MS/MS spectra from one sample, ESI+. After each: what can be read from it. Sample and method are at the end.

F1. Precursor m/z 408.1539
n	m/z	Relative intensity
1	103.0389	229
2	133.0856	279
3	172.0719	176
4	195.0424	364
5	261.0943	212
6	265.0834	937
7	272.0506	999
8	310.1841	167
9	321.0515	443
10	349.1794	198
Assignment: Low-mass fragments fit 172.0719 C6H10N3O3+, 133.0856 C6H13O3+, 103.0389 C4H7O3+. Commonly read as 133.0856 (polyethylene glycol unit), though other structures fit. No formula scored well. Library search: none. It comes off at 2.3 min.

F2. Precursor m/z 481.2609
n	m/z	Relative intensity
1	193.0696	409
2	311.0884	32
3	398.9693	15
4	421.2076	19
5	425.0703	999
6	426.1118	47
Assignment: The ion is C20H42NaO11+. Another ion of the same compound would help confirm this. It comes off at 2.5 min.

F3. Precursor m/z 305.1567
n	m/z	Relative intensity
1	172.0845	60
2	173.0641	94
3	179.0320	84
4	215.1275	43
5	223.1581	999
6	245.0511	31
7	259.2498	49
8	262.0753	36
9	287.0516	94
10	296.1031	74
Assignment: Ion formula probably C12H26NaO7+. Another ion of the same compound would help confirm this. It comes off at 2.6 min.

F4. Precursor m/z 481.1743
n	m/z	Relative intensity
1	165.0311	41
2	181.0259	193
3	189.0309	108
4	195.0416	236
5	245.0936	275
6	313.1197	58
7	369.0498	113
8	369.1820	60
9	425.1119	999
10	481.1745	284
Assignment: Mass differences fit C4H8 to 425.1119. Formula candidates: C20H35O9P2+, score 0.31. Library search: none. It comes off at 3.0 min.

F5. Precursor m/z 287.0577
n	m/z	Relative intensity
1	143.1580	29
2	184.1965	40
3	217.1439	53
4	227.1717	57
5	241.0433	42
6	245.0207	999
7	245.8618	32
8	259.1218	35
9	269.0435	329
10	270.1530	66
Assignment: Ion formula probably C15H12ClN2O2+. This scan alone may not settle the call. Much of the strong signal is not assigned to this ion. It comes off at 3.0 min.

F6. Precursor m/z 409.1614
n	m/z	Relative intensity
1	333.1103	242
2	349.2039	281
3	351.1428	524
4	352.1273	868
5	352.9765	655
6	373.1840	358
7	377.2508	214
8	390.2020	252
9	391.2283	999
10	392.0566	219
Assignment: Ion formula probably C22H26NaO6+. Another ion of the same compound would help confirm this. It comes off at 3.7 min.

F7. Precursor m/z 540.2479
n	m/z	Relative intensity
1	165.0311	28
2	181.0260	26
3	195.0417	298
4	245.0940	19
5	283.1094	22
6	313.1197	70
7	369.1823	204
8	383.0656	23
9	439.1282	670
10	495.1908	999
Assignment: Mass differences fit C2H7N to 495.1908. Formula candidates: C25H44KNO7P+, score 0.18. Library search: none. It comes off at 4.6 min.

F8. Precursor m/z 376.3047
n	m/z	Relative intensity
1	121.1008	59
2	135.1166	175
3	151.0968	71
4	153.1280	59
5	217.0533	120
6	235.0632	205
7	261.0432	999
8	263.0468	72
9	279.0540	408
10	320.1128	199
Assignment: Low-mass fragments fit 135.1166 C10H15+, 121.1008 C9H13+. No formula scored well. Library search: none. It comes off at 4.9 min.

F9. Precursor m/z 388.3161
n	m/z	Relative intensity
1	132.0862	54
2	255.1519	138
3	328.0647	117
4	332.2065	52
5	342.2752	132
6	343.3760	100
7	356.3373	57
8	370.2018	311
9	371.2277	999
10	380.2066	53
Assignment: Ion formula probably C20H42N3O4+. Another ion of the same compound would help confirm this. Much of the strong signal is not assigned to this ion. It comes off at 7.2 min.

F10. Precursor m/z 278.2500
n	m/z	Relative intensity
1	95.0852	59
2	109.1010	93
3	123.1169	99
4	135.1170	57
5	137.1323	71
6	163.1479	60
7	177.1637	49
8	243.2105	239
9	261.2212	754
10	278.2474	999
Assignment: Ion formula probably C18H32NO+. Confidence 0.80. It comes off at 7.4 min.
Assigned peaks: 95.0852 = C7H11+; 109.1010 = C8H13+; 123.1169 = C9H15+; 135.1170 = C10H15+; 137.1323 = C10H17+; 163.1479 = C12H19+; 177.1637 = C13H21+; 243.2105 = C18H27+; 261.2212 = C18H29O+; 278.2474 = C18H32NO+ precursor

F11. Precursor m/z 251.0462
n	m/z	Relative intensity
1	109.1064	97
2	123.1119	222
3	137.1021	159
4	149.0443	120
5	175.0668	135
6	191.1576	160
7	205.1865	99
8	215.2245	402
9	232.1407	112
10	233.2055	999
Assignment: No formula scored well. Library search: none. It comes off at 7.4 min.

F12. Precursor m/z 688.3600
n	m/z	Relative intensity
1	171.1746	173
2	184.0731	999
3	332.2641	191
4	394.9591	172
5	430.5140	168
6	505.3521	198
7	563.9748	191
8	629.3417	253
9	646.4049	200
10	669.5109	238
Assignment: Low-mass fragments fit 171.1746 C11H23O+. No formula scored well. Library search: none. It comes off at 8.3 min.

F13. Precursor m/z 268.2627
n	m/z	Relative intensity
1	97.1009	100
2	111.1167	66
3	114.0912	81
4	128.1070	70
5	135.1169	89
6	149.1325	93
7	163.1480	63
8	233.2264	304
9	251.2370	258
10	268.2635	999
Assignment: A weak lead: FA 17:1 amide, C17H33NO, [M+H]+. Confidence 0.62. It comes off at 8.7 min.
Assigned peaks: 97.1009 = C7H13+; 111.1167 = C8H15+; 114.0912 = C6H12NO+; 128.1070 = C7H14NO+; 135.1169 = C10H15+; 233.2264 = C17H29+; 251.2370 = C17H31O+; 268.2635 = C17H34NO+ precursor

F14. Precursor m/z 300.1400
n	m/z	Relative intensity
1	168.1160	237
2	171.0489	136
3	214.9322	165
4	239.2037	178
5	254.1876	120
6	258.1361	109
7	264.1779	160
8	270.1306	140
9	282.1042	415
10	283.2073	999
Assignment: Mass differences fit CH2O to 270.1306. No formula scored well. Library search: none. It comes off at 10.4 min.

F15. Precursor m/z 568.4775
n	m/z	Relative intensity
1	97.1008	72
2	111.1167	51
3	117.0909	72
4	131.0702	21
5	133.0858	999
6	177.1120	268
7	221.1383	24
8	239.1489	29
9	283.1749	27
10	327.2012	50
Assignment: [M+NH4]+ of C30H62O8; a weak lead is CCCCCCCCCCCCCCCCOCCOCCOCCOCCOCCOCCOCCO or something close to it. Likely class: Organooxygen compounds. Confidence 0.64. It comes off at 10.5 min.
Assigned peaks: 97.1008 = C7H13+; 111.1167 = C8H15+; 117.0909 = C6H13O2+; 327.2012 = C14H31O8+
Chance of each structure for C30H62O8 [M+NH4]+: CCCCCCCCCCCCCCCCOCCOCCOCCOCCOCCOCCOCCO (64%); none of these (36%)

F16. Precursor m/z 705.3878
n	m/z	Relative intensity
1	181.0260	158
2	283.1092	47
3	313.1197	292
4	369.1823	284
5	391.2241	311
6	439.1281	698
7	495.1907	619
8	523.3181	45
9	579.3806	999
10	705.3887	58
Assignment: Formula candidates: C35H63O10P2+, score 0.18. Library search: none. It comes off at 13.1 min.

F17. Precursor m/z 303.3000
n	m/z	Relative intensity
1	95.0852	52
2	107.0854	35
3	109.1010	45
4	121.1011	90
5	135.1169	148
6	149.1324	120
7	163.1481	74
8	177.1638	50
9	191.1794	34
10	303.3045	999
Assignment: Low-mass fragments fit 95.0852 C7H11+. Formula candidates: C17H39N2O2+, score 0.31. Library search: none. It comes off at 13.9 min.

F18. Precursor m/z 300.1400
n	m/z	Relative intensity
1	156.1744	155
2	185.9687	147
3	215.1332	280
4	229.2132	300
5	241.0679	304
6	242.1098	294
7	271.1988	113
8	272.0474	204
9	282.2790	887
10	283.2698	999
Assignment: Mass differences fit C3H9N to 241.0679. No formula scored well. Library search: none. It comes off at 15.2 min.

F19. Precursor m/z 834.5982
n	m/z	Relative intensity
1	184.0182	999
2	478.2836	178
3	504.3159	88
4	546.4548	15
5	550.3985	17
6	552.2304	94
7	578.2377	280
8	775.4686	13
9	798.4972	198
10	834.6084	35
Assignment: Ion formula probably C48H85NO8P+. This scan alone may not settle the call. Much of the strong signal is not assigned to this ion. It comes off at 20.3 min.

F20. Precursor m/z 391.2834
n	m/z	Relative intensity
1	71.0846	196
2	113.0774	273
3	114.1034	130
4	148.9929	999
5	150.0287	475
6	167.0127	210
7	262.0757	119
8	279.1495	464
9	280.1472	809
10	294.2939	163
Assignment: The ion is C24H39O4+. This scan alone may not settle the call. Much of the strong signal is not assigned to this ion. It comes off at 21.5 min.

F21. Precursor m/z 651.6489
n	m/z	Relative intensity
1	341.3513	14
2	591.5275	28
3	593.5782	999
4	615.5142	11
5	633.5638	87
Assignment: Reads as inorganic or metal-containing ion. Confidence 0.65. It comes off at 23.9 min.

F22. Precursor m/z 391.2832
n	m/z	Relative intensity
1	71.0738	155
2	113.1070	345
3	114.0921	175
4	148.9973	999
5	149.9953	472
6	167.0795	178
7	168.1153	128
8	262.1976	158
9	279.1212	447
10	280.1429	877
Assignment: Ion formula probably C24H39O4+. This scan alone may not settle the call. Much of the strong signal is not assigned to this ion. It comes off at 24.7 min.

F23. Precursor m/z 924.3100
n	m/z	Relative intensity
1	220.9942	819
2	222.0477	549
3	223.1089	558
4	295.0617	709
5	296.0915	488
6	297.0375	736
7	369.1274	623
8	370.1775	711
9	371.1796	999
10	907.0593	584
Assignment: Reads as siloxane background ion. This scan alone may not settle the call. Confidence 0.93. It comes off at 25.0 min.

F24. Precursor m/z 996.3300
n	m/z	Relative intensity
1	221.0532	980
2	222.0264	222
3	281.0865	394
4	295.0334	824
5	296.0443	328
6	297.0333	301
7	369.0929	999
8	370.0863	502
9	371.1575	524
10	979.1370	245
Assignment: Reads as siloxane background ion. This scan alone may not settle the call. Confidence 0.93. It comes off at 25.4 min.

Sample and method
MS platform: LTQ Velos ETD
Sample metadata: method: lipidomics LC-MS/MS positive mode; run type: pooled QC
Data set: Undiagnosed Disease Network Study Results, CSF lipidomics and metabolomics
